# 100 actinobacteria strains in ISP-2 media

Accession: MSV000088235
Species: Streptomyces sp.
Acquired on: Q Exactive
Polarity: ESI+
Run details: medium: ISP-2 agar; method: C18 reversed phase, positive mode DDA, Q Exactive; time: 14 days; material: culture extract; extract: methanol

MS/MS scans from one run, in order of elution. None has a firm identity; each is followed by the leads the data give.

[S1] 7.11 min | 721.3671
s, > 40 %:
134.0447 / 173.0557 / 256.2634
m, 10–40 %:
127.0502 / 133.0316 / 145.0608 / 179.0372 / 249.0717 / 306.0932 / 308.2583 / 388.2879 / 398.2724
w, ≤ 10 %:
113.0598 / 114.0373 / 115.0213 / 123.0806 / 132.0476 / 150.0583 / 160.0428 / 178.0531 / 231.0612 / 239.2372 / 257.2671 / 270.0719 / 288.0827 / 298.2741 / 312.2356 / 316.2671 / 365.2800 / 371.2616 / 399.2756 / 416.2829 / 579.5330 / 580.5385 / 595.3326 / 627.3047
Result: Small ions: 173.0557 C6H9N2O4+, 145.0608 C5H9N2O3+, 127.0502 C5H7N2O2+. No confident formula. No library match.

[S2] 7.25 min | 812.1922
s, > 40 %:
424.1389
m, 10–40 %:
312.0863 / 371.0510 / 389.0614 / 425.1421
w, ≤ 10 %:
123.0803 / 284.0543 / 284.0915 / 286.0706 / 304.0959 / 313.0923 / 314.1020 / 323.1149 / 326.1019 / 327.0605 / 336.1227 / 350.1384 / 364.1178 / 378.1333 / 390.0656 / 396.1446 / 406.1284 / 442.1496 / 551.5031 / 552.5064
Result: Tentatively COc1ccc2c(O)c(NC(=O)c3cc(=O)c(O)c(C(=O)OC4C(C)C=C(C)C(=O)c5c(O)c(C)cc6c5C(=O)C5=C(NCC(C)(O5)C(=O)C4O)C6=O)[nH]3)c(=O)oc2c1 or a related isomer (C40H33N3O16, [M+H]+). Class: Coumarins and derivatives. (p = 0.52).
Annotated peaks: 286.0706 = C15H12NO5+ | 312.0863 = C17H14NO5+ | 378.1333 = C22H20NO5+
Structure candidates for C40H33N3O16 [M+H]+, most likely first: COc1ccc2c(O)c(NC(=O)c3cc(=O)c(O)c(C(=O)OC4C(C)C=C(C)C(=O)c5c(O)c(C)cc6c5C(=O)C5=C(NCC(C)(O5)C(=O)C4O)C6=O)[nH]3)c(=O)oc2c1 (0.12) | something else (0.88)

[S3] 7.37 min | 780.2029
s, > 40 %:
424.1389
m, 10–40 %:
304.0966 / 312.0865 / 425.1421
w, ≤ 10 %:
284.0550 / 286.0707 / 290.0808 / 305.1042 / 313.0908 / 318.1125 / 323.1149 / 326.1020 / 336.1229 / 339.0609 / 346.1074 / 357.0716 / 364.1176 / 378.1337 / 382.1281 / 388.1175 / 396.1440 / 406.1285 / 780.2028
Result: Likely formula C40H33N3O14 ([M+H]+, ion C40H34N3O14+). (p = 0.83).
Annotated peaks: 304.0966 = C19H14NO3+ | 312.0865 = C17H14NO5+ | 339.0609 = C17H11N2O6+ | 780.2028 = C40H34N3O14+ precursor
Structure candidates for C40H33N3O14 [M+H]+, most likely first: Rubradirin C, COc1ccc2c(O)c(NC(=O)c3cccc(C(=O)OC4C(C)C=C(C)C(=O)c5c(O)c(C)cc6c5C(=O)C5=C(NCC(C)(O5)C(=O)C4O)C6=O)n3)c(=O)oc2c1 (0.38) | COc1ccc2cc(NC(=O)c3ccc(O)c(C(=O)OC4C(C)C=C(C)C(=O)c5c(O)c(C)cc6c5C(=O)C5=C(NCC(C)(O5)C(=O)C4O)C6=O)n3)c(=O)oc2c1 (in silico) (0.08) | something else (0.54)

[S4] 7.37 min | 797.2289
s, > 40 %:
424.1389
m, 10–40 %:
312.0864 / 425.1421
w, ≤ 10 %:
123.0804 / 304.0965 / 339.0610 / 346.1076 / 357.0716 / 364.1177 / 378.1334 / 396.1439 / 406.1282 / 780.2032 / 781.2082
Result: Likely formula C40H33N3O14 ([M+NH4]+, ion C40H37N4O14+). Class: Coumarins and derivatives. (p = 0.76).
Annotated peaks: 304.0965 = C19H14NO3+ | 312.0864 = C17H14NO5+ | 780.2032 = C40H34N3O14+
Structure candidates for C40H33N3O14 [M+NH4]+, most likely first: Rubradirin C, COc1ccc2c(O)c(NC(=O)c3cccc(C(=O)OC4C(C)C=C(C)C(=O)c5c(O)c(C)cc6c5C(=O)C5=C(NCC(C)(O5)C(=O)C4O)C6=O)n3)c(=O)oc2c1 (0.41) | COc1ccc2cc(NC(=O)c3ccc(O)c(C(=O)OC4C(C)C=C(C)C(=O)c5c(O)c(C)cc6c5C(=O)C5=C(NCC(C)(O5)C(=O)C4O)C6=O)n3)c(=O)oc2c1 (in silico) (0.05) | something else (0.54)

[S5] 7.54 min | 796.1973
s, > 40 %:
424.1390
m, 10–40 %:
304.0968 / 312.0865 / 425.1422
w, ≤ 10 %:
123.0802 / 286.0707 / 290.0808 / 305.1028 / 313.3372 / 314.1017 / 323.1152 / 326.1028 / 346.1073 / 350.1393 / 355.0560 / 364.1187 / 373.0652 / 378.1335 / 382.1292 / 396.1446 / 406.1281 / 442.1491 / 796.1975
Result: Tentatively Rubradirin B, COc1ccc2c(O)c(NC(=O)c3ccc(O)c(C(=O)OC4C(C)C=C(C)C(=O)c5c(O)c(C)cc6c5C(=O)C5=C(NCC(C)(O5)C(=O)C4O)C6=O)n3)c(=O)oc2c1 or a related isomer (C40H33N3O15, [M+H]+). Class: Coumarins and derivatives. (p = 0.52).
Annotated peaks: 304.0968 = C19H14NO3+ | 312.0865 = C17H14NO5+ | 796.1975 = C40H34N3O15+ precursor
Structure candidates for C40H33N3O15 [M+H]+, most likely first: Rubradirin B, COc1ccc2c(O)c(NC(=O)c3ccc(O)c(C(=O)OC4C(C)C=C(C)C(=O)c5c(O)c(C)cc6c5C(=O)C5=C(NCC(C)(O5)C(=O)C4O)C6=O)n3)c(=O)oc2c1 (0.36) | something else (0.64)
